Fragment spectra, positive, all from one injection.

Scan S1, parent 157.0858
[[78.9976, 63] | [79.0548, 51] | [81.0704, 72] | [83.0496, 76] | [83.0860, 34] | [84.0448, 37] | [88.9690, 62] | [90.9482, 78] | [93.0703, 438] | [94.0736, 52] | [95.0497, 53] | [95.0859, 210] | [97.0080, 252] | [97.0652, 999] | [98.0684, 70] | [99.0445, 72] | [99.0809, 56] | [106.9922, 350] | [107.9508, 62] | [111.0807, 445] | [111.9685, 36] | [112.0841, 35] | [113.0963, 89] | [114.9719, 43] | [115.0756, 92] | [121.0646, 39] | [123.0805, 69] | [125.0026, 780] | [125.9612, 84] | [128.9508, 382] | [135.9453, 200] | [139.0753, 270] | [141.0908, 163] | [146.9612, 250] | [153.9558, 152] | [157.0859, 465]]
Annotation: Likely formula C8H12O3 ([M+H]+, ion C8H13O3+). RT = 77 s

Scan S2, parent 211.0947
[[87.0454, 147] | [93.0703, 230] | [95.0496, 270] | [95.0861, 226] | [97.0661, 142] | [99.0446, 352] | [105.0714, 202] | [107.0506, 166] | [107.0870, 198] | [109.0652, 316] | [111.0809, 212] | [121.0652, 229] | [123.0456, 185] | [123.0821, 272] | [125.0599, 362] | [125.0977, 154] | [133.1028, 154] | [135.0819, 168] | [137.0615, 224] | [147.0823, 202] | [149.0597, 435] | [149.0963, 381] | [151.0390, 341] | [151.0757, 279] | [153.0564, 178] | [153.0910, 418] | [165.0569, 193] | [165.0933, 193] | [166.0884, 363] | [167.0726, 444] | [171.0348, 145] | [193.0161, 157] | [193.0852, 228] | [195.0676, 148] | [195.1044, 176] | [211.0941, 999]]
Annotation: Tentative composition C9H16NaO4+. This spectrum alone may not be enough to confirm it. RT = 75 s

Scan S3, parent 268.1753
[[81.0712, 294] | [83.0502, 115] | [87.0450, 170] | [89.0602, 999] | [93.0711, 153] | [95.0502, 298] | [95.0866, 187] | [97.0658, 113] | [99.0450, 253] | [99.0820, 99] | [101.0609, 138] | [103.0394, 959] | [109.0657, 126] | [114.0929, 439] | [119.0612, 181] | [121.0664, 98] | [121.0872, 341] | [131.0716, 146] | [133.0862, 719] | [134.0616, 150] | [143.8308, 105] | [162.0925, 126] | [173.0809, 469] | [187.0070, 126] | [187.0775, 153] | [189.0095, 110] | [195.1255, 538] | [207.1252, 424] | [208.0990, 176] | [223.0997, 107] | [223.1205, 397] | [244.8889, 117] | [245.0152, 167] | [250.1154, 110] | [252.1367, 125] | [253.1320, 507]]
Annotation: Tentative composition C11H26NO6+. RT = 78 s

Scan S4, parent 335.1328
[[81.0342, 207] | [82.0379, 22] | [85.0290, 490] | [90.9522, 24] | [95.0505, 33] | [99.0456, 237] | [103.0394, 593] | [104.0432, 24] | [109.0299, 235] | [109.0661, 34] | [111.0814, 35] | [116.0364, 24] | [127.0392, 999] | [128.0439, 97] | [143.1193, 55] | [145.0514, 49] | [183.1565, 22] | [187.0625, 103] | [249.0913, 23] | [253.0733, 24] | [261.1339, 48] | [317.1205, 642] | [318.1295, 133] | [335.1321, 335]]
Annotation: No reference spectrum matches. No confident formula. Small ions: 127.0392 C6H7O3+, 103.0394 C4H7O3+, 85.0290 C4H5O2+. RT = 74 s

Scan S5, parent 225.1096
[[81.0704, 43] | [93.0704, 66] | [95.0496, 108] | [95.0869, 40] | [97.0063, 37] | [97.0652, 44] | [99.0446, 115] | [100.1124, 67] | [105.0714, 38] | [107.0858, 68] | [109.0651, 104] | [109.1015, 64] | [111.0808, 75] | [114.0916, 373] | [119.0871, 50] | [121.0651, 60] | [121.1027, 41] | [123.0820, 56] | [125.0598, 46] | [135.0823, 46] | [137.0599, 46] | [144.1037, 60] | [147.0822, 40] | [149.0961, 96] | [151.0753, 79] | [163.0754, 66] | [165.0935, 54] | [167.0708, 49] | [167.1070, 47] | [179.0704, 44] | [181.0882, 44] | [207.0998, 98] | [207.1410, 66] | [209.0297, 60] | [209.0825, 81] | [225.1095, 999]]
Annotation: Tentative composition C10H18NaO4+. This scan alone may not settle the call. RT = 78 s

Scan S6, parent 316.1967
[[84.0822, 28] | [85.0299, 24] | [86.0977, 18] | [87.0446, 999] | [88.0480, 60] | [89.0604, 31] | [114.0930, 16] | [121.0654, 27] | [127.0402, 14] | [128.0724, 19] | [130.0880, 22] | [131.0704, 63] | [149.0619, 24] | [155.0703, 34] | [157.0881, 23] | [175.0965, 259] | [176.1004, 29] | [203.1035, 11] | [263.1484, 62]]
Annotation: Tentative composition C12H30NO8+. This ion alone may not settle the call. (p = 0.81). RT = 78 s.
Annotated peaks: 263.1484: C12H23O6+ (loss of 2 H2O + NH3); 131.0704: C6H11O3+; 87.0446: C4H7O2+

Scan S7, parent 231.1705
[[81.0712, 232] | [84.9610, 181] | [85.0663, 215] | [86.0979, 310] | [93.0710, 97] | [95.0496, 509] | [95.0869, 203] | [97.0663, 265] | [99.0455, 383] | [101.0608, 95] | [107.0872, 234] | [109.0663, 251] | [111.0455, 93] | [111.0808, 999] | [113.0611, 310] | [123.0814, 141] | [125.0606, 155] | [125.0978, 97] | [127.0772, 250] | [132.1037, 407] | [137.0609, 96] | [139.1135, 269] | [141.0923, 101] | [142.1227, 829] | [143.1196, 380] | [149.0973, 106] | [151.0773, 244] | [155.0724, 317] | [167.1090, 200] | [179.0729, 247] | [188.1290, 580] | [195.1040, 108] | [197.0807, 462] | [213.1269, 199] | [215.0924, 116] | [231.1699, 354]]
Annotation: The ion is C11H23N2O3+. This scan alone may not settle the call. RT = 79 s

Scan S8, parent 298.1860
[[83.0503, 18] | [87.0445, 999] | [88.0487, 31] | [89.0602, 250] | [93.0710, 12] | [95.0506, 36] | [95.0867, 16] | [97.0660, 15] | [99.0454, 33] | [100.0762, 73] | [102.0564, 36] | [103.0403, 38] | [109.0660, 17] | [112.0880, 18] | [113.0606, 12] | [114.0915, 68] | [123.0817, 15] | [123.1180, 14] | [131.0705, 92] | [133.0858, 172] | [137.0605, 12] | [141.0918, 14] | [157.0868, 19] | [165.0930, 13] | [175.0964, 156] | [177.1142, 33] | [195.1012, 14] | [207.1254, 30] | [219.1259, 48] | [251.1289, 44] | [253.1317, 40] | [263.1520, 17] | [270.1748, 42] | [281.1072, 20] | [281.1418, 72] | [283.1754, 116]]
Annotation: Likely formula C12H24O7 ([M+NH4]+, ion C12H28NO7+). (p = 0.78). RT = 76 s.
Annotated peaks: 131.0705: C6H11O3+; 89.0602: C4H9O2+; 87.0445: C4H7O2+

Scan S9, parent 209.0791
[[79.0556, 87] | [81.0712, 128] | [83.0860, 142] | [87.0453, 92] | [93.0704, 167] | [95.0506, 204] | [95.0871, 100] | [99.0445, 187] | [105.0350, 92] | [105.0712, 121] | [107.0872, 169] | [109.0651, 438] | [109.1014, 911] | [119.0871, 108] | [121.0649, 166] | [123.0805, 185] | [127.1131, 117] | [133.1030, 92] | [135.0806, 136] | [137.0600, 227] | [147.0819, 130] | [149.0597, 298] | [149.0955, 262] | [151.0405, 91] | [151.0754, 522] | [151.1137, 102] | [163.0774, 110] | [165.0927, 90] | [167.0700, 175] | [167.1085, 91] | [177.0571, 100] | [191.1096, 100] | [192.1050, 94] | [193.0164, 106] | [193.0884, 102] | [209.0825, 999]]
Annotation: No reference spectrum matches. No confident formula. Mass differences fit C2H2O to 167.0700. Small ions: 135.0806 C9H11O+, 123.0805 C8H11O+, 121.0649 C8H9O+, 109.1014 C8H13+, 109.0651 C7H9O+, 99.0445 C5H7O2+, 93.0704 C7H9+, 83.0860 C6H11+. RT = 77 s

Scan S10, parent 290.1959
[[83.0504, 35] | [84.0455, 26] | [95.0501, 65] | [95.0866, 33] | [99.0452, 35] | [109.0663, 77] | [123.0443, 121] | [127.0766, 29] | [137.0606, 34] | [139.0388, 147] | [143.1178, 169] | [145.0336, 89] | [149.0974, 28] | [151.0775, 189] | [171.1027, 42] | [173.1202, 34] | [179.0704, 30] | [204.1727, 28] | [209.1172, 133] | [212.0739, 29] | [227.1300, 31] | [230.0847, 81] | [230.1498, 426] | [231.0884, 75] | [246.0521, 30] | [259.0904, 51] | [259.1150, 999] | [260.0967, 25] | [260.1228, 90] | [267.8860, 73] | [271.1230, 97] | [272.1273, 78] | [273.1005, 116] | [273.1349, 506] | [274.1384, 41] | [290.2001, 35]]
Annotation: Tentative composition C14H28NO5+. This scan alone may not settle the call. Some main peaks are unassigned, so the spectrum may be mixed. RT = 79 s

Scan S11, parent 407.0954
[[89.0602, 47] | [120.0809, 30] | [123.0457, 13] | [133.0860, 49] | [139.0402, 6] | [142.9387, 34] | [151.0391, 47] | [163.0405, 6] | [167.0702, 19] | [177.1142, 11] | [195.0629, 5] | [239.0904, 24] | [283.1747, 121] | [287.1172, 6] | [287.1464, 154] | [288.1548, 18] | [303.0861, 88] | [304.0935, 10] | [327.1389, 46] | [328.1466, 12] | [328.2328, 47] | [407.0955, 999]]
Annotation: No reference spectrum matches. No confident formula. Mass differences fit SO3 to 327.1389. Small ions: 120.0809 C8H10N+, 89.0602 C4H9O2+. RT = 74 s

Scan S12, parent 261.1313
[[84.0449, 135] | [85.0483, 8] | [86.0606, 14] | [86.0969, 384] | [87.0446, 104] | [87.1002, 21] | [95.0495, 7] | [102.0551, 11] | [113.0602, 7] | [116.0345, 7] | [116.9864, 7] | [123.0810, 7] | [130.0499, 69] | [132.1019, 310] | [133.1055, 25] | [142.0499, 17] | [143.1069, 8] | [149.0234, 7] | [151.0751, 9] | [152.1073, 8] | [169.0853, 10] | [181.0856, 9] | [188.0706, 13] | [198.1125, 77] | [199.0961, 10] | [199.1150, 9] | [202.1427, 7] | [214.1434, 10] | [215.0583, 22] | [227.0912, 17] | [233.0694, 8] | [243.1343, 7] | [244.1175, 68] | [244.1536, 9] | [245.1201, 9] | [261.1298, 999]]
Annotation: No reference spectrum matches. No confident formula. Small ions: 132.1019 C6H14NO2+, 86.0969 C5H12N+, 84.0449 C4H6NO+. RT = 74 s

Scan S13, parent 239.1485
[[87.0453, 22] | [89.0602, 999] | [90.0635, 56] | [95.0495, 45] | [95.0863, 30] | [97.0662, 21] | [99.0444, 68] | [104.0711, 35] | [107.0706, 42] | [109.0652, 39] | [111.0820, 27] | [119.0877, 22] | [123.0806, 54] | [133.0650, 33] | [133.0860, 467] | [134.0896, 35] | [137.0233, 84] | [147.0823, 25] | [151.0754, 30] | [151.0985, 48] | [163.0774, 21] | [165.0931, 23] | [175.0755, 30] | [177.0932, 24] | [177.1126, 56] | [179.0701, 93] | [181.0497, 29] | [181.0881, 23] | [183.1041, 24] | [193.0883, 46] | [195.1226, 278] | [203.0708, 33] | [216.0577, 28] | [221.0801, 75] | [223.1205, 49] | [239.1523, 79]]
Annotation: [M+H]+ of C10H22O6; a weak lead is pentaethylene glycol, OCCOCCOCCOCCOCCO or something close to it. (p = 0.58). RT = 76 s.
Annotated peaks: 195.1226: C8H19O5+ (loss of C2H4O); 177.1126: C8H17O4+ (loss of C2H6O2); 123.0806: C8H11O+; 107.0706: C4H11O3+; 99.0444: C5H7O2+; 95.0495: C6H7O+; 89.0602: C4H9O2+
Chance of each structure for C10H22O6 [M+H]+: pentaethylene glycol, OCCOCCOCCOCCOCCO, p=43%; not listed, p=57%

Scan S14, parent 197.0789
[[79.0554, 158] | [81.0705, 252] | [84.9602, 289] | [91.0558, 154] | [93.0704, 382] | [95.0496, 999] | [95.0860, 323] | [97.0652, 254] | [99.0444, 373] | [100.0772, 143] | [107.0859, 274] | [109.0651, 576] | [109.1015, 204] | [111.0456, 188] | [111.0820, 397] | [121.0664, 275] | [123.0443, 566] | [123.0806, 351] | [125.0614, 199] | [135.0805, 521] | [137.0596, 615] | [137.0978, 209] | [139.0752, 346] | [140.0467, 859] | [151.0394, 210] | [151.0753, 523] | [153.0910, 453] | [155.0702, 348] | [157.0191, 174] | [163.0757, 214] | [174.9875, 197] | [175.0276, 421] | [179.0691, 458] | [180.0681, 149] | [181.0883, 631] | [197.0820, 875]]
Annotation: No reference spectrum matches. No confident formula. Mass differences fit H2O to 179.0691. Small ions: 155.0702 C8H11O3+, 135.0805 C9H11O+, 123.0443 C7H7O2+, 99.0444 C5H7O2+, 97.0652 C6H9O+, 95.0860 C7H11+, 81.0705 C6H9+. RT = 75 s

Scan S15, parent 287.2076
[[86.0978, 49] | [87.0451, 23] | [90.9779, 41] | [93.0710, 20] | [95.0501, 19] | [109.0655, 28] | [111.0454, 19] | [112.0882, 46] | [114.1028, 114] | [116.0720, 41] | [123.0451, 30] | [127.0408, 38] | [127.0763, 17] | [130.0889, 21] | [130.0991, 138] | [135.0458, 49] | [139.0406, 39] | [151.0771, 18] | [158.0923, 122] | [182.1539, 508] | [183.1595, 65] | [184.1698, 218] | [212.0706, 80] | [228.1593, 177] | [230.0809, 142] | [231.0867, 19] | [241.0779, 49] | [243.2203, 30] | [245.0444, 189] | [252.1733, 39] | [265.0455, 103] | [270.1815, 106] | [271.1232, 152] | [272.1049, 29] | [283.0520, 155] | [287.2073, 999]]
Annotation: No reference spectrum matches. No confident formula. Mass differences fit NH3 to 270.1815. Small ions: 158.0923 C6H12N3O2+, 114.1028 C5H12N3+. RT = 78 s

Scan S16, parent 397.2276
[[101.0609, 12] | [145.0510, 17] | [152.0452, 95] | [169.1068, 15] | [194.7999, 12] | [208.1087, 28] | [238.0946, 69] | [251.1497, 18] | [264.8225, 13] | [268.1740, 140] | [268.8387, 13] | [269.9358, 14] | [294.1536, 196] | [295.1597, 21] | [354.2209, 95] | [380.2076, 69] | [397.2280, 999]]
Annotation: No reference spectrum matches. No confident formula. Small ions: 152.0452 C6H6N3O2+, 145.0510 C7H5N4+. RT = 76 s

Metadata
Listed for the study as a whole: Homo sapiens, environmental samples
Mass spectrometer: Orbitrap (Q-Exactive)
Preparation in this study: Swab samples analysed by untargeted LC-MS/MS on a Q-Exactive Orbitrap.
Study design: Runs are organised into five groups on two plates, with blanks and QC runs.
This injection: material: swab
Repository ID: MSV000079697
